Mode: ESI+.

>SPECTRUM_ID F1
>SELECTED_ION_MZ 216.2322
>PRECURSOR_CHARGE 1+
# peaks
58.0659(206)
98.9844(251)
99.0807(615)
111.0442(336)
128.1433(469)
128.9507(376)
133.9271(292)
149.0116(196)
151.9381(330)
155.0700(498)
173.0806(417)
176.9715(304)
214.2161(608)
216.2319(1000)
C13H30NO+; most likely C13H29NO as [M+H]+. No structure assigned. Some main peaks are unassigned, so the spectrum may be mixed. Retention 34.0 min.

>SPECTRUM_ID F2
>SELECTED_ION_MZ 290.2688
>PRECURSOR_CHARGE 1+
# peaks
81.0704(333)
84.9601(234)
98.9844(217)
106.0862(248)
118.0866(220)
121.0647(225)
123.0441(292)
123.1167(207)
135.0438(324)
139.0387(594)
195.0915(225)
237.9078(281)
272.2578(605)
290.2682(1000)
Precursor loses H2O to 272.2578. Tentative composition C16H36NO3+. Retention 34.0 min.

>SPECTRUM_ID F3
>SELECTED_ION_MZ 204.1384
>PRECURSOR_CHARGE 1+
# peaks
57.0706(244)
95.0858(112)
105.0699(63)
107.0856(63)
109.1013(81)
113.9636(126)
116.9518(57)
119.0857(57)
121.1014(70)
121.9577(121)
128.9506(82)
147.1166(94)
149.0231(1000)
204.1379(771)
Tentative composition C13H18NO+. The call may need more than this one scan. Retention 34.1 min.

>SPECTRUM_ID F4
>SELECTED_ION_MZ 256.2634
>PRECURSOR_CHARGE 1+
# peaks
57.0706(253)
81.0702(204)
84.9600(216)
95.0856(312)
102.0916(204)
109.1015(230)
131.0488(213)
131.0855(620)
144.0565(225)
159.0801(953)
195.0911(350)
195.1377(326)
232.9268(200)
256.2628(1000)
Tentative composition C16H34NO+. Retention 34.1 min.

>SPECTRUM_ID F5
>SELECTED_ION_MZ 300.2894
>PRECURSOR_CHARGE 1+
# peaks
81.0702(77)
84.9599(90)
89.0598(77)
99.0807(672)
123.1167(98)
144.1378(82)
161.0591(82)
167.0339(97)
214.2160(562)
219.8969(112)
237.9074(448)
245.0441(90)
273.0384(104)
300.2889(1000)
Fragments: 214.2160 C13H28NO+, 144.1378 C8H18NO+, 123.1167 C9H15+, 99.0807 C6H11O+. Tentative composition C18H38NO2+. Retention 34.1 min.

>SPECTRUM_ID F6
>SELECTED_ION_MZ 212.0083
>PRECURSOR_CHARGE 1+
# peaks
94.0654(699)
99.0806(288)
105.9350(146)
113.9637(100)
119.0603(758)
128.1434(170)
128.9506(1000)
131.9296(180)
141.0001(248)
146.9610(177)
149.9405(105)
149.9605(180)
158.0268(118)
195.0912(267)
Formula: undetermined. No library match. Retention 34.1 min.

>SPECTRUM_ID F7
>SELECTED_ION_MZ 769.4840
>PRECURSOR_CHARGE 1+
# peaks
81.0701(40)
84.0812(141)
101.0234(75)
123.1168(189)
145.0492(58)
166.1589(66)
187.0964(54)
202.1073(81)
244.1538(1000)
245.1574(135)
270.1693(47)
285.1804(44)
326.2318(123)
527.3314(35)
Low-mass fragments fit 166.1589 C11H20N+, 123.1168 C9H15+, 101.0234 C4H5O3+, 84.0812 C5H10N+. Formula: undetermined. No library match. Retention 34.1 min.

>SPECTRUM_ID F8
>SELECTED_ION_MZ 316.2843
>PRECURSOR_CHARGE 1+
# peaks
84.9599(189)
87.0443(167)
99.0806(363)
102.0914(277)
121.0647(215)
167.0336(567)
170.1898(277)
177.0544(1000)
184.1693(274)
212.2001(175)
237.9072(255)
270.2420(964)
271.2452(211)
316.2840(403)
Precursor loses C2H6O to 270.2420. The ion is C18H38NO3+. Retention 34.1 min.

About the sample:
Species: Nelumbo nucifera
Acquired on: Q Exactive
Study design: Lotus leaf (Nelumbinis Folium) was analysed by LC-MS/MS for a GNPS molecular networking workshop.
Method: Q Exactive
Material: leaf
Project: Workshop molecular network
